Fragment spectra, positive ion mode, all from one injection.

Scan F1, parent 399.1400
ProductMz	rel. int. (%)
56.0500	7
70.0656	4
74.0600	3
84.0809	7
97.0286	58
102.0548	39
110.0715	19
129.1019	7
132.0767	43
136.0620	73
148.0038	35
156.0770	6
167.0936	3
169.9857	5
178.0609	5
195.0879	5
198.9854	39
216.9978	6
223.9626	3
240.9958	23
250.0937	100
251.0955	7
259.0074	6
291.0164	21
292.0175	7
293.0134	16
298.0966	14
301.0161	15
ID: By mass alone: 156.0770 C6H10N3O2+, 136.0620 C5H6N5+, 110.0715 C5H8N3+, 102.0548 C4H8NO2+, 97.0286 C5H5O2+, 84.0809 C5H10N+, 56.0500 C3H6N+. RT = 0.3 min

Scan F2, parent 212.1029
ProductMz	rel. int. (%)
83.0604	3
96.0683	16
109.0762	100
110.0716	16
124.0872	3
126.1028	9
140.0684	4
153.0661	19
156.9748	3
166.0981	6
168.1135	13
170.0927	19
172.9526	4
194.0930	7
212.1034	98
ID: [M+H]+ of C9H13N3O3, probably N-Acetyl-3-methylhistidine, CC(=O)NC(Cc1cncn1C)C(=O)O. RT = 0.2 min.
Annotated peaks: m/z 109.0762 C6H9N2+ | m/z 110.0716 C5H8N3+ histidine immonium | m/z 126.1028 C6H12N3+ | m/z 153.0661 C7H9N2O2+ | m/z 166.0981 C8H12N3O+ | m/z 168.1135 C8H14N3O+ | m/z 170.0927 C7H12N3O2+ | m/z 194.0930 C9H12N3O2+ | m/z 212.1034 precursor
Structure candidates for C9H13N3O3 [M+H]+, most likely first: N-Acetyl-3-methylhistidine, CC(=O)NC(Cc1cncn1C)C(=O)O 0.70 | N-Acetyl-1-methyl-histidine, CC(=O)NC(Cc1cn(C)cn1)C(=O)O 0.07 | other 0.23

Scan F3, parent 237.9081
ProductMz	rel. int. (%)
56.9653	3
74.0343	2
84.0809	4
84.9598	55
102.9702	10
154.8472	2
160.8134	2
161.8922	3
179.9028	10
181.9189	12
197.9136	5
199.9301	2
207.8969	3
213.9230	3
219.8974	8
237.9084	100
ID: Likely inorganic or metal-containing ion. RT = 0.2 min

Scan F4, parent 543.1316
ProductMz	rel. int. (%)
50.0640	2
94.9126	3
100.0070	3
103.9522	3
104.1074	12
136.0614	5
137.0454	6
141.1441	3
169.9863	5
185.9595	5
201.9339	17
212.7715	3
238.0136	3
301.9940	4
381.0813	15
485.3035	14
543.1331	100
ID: The ion is C21H28NaO15+. A better scan would help confirm this. RT = 0.3 min

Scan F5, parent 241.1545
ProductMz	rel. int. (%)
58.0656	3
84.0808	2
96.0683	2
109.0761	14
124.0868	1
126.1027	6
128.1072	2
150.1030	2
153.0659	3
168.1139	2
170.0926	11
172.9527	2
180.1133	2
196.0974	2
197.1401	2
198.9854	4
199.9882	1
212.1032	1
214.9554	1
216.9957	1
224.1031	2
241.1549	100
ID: Best ion formula, uncertain: C12H21N2O3+. A better scan would help confirm this. RT = 0.3 min

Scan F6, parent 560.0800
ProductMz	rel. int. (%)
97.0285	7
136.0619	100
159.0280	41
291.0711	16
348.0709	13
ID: C15H24N5O14P2+; most likely C15H23N5O14P2 as [M+H]+. No structure assigned. RT = 0.3 min.
Annotated peaks: m/z 97.0285 C5H5O2+ | m/z 136.0619 C5H6N5+ | m/z 159.0280 C4H5N3O4+•
Structure candidates for C15H23N5O14P2 [M+H]+, most likely first: Adenosine 5'-diphosphoribose, Nc1ncnc2c1ncn2C1OC(COP(=O)(O)OP(=O)(O)OCC2OC(O)C(O)C2O)C(O)C1O 0.12 | other 0.88

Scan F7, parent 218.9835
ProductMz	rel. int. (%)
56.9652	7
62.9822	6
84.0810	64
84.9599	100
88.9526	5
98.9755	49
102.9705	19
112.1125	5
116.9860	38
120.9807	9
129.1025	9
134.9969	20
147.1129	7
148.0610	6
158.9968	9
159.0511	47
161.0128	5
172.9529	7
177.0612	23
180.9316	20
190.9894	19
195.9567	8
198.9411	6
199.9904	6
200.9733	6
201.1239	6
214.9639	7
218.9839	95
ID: Probably not a sample metabolite as such: calcium adduct ion, CaC8H5NO4+. RT = 0.2 min

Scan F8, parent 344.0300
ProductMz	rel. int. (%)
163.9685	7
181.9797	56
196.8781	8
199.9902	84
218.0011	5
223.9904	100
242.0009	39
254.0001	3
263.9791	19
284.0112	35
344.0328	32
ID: Tentative formulas, best first: C15H12ClNNaO5+ (score 0.13, explains 85%). RT = 0.3 min

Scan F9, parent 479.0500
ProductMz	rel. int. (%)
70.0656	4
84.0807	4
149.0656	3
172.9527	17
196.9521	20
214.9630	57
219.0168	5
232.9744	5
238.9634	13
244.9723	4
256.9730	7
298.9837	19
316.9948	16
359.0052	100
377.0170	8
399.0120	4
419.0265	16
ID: Likely inorganic or metal-containing ion. A better scan would help confirm this. RT = 0.3 min

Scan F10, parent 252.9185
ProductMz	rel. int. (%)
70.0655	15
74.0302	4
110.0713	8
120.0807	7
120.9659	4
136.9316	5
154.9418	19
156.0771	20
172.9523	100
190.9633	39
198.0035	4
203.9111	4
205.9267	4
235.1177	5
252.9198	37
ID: Likely inorganic or metal-containing ion. RT = 0.4 min

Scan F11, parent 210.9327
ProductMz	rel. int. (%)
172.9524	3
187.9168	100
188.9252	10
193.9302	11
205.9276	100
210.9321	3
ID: Likely inorganic or metal-containing ion. RT = 0.4 min

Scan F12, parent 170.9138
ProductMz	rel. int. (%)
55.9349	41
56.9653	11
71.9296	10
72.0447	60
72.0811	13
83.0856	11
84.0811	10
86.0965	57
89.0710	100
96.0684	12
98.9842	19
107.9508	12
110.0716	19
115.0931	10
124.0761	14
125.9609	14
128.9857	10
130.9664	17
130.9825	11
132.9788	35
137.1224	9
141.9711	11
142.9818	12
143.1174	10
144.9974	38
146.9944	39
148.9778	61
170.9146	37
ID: No confident match or formula. RT = 0.4 min

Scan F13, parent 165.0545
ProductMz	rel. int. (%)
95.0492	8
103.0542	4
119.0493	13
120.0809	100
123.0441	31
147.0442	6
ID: Neutral losses: C2H2O to 123.0441, CH2O2 to 119.0493. By mass alone: 123.0441 C7H7O2+, 95.0492 C6H7O+. RT = 0.3 min

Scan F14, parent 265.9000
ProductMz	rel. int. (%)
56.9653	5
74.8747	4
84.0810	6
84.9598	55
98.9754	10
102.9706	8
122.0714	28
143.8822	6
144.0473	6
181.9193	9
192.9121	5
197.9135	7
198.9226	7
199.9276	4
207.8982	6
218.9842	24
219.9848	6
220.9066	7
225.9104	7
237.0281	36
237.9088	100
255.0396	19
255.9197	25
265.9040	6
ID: Likely inorganic or metal-containing ion. RT = 0.2 min

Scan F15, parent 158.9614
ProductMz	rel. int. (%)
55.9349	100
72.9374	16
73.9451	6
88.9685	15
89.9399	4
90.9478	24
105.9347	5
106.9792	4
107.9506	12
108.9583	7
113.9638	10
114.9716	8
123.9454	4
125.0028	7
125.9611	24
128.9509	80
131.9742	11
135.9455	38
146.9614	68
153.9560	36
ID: Likely inorganic or metal-containing ion. RT = 0.1 min

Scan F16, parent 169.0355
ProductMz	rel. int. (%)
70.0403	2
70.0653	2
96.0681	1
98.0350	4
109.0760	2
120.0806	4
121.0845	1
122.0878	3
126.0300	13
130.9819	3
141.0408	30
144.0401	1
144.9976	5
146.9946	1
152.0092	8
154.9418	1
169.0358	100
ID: [M+H]+ of C5H4N4O3, probably Uric acid, O=c1[nH]c(=O)c2[nH]c(O)nc2[nH]1. Likely class: Imidazopyrimidines. RT = 0.3 min.
Annotated peaks: m/z 98.0350 C3H4N3O+ | m/z 126.0300 C4H4N3O2+ | m/z 141.0408 C4H5N4O2+ | m/z 169.0358 precursor
Structure candidates for C5H4N4O3 [M+H]+, most likely first: Uric acid, O=c1[nH]c(=O)c2[nH]c(O)nc2[nH]1 0.82 | 2,4-dihydro-1H-pyrazolo[4,3-d]pyrimidine-3,5,7-trione, O=c1[nH]c(=O)c2[nH][nH]c(=O)c2[nH]1 0.04 | other 0.14

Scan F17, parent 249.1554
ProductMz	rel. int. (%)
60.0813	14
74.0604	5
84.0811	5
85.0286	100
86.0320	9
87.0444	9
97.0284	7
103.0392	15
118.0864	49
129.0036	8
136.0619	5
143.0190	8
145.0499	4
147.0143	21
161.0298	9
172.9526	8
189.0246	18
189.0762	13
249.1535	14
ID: Tentative formulas, best first: C9H21N4O4+ (score 0.10, explains 53%). By mass alone: 136.0619 C5H6N5+, 118.0864 C5H12NO2+, 97.0284 C5H5O2+, 60.0813 C3H10N+. RT = 0.3 min

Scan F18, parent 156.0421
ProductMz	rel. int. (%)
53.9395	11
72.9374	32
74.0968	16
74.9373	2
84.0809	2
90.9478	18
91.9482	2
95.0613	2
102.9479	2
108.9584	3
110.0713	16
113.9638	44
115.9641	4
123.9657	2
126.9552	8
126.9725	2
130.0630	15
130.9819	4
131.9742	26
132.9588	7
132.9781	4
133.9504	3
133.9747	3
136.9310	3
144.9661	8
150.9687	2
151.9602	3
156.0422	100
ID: Likely inorganic or metal-containing ion. A better scan would help confirm this. RT = 0.5 min

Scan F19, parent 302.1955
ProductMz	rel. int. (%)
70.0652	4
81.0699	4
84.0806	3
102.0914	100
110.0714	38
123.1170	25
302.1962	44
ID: Tentatively CC1(C)CC(OC(=O)CCC(=O)O)CC(C)(C)N1CCO (C15H27NO5, [M+H]+). RT = 0.4 min.
Annotated peaks: m/z 81.0699 C6H9+ | m/z 102.0914 C5H12NO+ | m/z 123.1170 C9H15+ | m/z 302.1962 precursor
Structure candidates for C15H27NO5 [M+H]+, most likely first: CC1(C)CC(OC(=O)CCC(=O)O)CC(C)(C)N1CCO 0.61 | CC1(C)CC(O)CC(C)(C)N1CCOC(=O)CCC(=O)O 0.05 | CCON1C(C)(C)CC(OC(=O)CCC(=O)O)CC1(C)C 0.04 | CC(O)N1C(C)(C)CC(OC(=O)CCC(=O)O)CC1(C)C 0.03 | other 0.27

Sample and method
Source: Mus musculus
Instrument: Q Exactive
Sample: material: esophagus; extract: methanol-water (1:1); method: reverse phase C18, positive ESI, Q Exactive
Study: ABX 3D Mouse Plates 1-16
MassIVE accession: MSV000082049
